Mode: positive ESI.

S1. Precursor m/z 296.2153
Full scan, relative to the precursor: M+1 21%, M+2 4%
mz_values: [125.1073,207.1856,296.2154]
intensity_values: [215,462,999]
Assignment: Candidate ion formulas, none certain: C16H30N3S+, score 0.89. The first would be C16H29N3S as [M+H]+. Under C16H30N3S+: fragment formulas: 207.1856 C13H23N2+, 125.1073 C7H13N2+. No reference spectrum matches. Retention time: 1106 s. Energy setting: 21.

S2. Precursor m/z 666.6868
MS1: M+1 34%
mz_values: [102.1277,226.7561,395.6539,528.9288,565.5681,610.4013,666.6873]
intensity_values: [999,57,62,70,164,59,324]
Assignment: Candidate ion formulas, none certain: C42H88N3O2+, score 0.30. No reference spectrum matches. Retention time: 1106 s. Energy setting: 21.

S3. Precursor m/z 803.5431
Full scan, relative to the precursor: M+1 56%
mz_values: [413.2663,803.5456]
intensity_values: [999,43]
assignment: ["C24H38NaO4+","C48H76NaO8+ (precursor)"]
Assignment: Tentative composition C48H76NaO8+. Retention time: 1108 s. Energy setting: 21.

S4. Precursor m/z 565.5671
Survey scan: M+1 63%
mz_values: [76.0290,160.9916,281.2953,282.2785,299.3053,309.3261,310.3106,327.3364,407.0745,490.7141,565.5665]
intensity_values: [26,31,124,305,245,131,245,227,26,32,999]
assignment: [null,null,"C18H37N2+","C18H36NO+","C18H39N2O+","C20H41N2+","C20H40NO+","C20H43N2O+",null,null,"C36H73N2O2+ (precursor)"]
Assignment: [M+H]+ of C36H72N2O2; probably N-[2-(hexadecanoylamino)ethyl]octadecanamide, CCCCCCCCCCCCCCCCCC(=O)NCCNC(=O)CCCCCCCCCCCCCCC or a near isomer. Retention time: 1106 s. Energy setting: 21.
Possible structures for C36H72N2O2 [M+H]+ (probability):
- N-[2-(hexadecanoylamino)ethyl]octadecanamide, CCCCCCCCCCCCCCCCCC(=O)NCCNC(=O)CCCCCCCCCCCCCCC, p=0.72
- not listed, p=0.28

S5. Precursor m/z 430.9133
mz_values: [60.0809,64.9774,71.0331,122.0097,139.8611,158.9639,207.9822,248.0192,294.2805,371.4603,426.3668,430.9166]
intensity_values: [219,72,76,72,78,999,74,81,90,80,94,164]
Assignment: Reads as inorganic or metal-containing ion. This scan alone may not settle the call. The spectrum may be mixed. Retention time: 1108 s. Energy setting: 21.

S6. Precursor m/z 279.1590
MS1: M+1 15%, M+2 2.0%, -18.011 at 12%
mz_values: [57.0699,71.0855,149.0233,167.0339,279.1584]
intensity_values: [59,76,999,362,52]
assignment: ["C4H9+","C5H11+","C8H5O3+","C8H7O4+","C16H23O4+ (precursor)"]
Assignment: Tentatively MEHP, CCCCC(CC)COC(=O)c1ccccc1C(=O)O (C16H22O4, [M+H]+). Class: Benzene and substituted derivatives. Retention time: 1107 s. Energy setting: 21.
Possible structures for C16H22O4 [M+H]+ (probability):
- MEHP, CCCCC(CC)COC(=O)c1ccccc1C(=O)O, p=0.67
- Octyl hydrogen phthalate, CCCCCCCCOC(=O)c1ccccc1C(=O)O, p=0.04
- not listed, p=0.29

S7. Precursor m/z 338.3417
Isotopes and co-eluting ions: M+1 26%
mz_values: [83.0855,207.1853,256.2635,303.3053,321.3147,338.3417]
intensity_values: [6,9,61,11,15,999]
assignment: ["C6H11+",null,"C16H34NO+ (C6H10 lost)","C22H39+ (H2O + NH3 lost)","C22H41O+ (NH3 lost)","C22H44NO+ (precursor)"]
Assignment: Ion C22H44NO+, likely [M+H]+ of C22H43NO; structure open. Retention time: 1106 s. Energy setting: 21.

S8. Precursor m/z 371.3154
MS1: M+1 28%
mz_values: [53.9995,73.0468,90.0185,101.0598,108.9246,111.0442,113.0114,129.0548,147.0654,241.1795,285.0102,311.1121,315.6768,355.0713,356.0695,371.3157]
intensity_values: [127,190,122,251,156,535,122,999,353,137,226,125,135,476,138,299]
assignment: [null,null,null,"C5H9O2+",null,"C6H7O2+",null,"C6H9O3+","C6H11O4+","C14H25O3+ (*C(=O)CCCCC(=O)OCC(CC)CCCC)",null,null,null,null,null,"C22H43O4+ (precursor)"]
Assignment: [M+H]+ of C22H42O4, probably Di(2-ethylhexyl) adipate, CCCCC(CC)COC(=O)CCCCC(=O)OCC(CC)CCCC. Class: Fatty Acyls. This scan alone may not settle the call. Retention time: 1106 s. Energy setting: 21.
Possible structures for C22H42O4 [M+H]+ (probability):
- Di(2-ethylhexyl) adipate, CCCCC(CC)COC(=O)CCCCC(=O)OCC(CC)CCCC, p=0.84
- Dioctyl adipate, CCCCCCCCOC(=O)CCCCC(=O)OCCCCCCCC, p=0.03
- not listed, p=0.13

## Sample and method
Species: Homo sapiens; human cytomegalovirus
Mass spectrometer: Thermo Orbitrap Exploris 240
Study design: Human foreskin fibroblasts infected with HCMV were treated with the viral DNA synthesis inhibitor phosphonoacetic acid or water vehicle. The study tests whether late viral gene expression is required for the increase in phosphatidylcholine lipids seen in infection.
Run details: strain: primary human foreskin fibroblasts (HFF); time: 72 hours post infection; material: cultured primary fibroblast cells; method: positive mode, reversed phase C18; treatment: HCMV infection with vehicle (water)
Data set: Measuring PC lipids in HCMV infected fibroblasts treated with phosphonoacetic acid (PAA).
